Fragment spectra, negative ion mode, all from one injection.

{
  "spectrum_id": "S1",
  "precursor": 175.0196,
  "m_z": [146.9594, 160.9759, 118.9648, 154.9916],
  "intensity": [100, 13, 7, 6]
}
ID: Reads as inorganic or metal-containing ion. Retention 16.6 min. CE 30.

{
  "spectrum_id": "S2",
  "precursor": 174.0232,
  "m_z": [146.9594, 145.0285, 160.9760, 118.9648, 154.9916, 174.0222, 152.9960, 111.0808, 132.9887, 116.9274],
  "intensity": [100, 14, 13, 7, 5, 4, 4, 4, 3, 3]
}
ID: Reads as inorganic or metal-containing ion. Retention 16.6 min. CE 30.

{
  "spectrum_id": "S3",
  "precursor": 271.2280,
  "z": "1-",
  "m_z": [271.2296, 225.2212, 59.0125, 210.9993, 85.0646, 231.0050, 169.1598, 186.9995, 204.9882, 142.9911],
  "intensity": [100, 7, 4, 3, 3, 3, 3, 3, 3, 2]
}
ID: Mass differences fit CH2O2 to 225.2212. Retention 16.6 min. CE 30.

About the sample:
Organism: Homo sapiens
Acquired on: Agilent 6545 QTOF
Strain: MDA-MB-231
Material: breast cancer cells
Genotype: KDM2B knockdown (shKDM2B)
Extract: 80% methanol
Run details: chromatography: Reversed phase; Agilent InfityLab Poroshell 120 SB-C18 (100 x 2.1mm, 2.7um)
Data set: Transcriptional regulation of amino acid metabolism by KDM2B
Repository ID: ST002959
